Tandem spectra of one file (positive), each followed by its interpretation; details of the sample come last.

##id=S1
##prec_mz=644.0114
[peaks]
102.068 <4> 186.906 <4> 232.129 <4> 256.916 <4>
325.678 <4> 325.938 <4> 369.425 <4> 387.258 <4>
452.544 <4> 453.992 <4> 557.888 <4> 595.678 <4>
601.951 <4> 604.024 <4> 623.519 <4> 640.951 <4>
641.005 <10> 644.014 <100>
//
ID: Unknown. Observed at 4.7 min.

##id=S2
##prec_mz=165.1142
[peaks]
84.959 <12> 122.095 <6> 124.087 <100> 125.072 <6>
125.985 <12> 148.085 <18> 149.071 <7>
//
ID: Tentative formulas, best first: C8H13N4+, score 0.48. Observed at 6.7 min.

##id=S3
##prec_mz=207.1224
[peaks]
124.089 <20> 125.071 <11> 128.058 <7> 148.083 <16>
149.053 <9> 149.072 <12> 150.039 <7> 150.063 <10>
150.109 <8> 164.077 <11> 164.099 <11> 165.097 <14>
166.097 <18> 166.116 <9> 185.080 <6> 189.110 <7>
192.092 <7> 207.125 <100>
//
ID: Ion formula probably C10H15N4O+. This scan alone may not settle the call. Observed at 8.0 min.

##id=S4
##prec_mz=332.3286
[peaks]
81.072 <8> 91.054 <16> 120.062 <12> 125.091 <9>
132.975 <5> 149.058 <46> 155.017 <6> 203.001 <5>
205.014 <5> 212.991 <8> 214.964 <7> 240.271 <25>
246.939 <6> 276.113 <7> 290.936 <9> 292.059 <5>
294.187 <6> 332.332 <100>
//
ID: Ion formula probably C23H42N+. This scan alone may not settle the call. Observed at 6.3 min.

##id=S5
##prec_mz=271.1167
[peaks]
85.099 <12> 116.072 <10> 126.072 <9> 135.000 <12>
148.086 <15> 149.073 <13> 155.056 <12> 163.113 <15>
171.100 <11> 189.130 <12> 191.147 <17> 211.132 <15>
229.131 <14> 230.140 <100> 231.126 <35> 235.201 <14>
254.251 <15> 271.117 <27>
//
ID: Low-mass fragments fit 163.113 C11H15O+, 116.072 C5H10NO2+. Observed at 9.5 min.

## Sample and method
Species: Homo sapiens
Instrument: impact
Method: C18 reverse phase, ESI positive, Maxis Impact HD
Clinical group: healthy
Time: day 0
Extract: ethanol-water (9:1)
Material: feces
Dataset: Malawi Legume Study
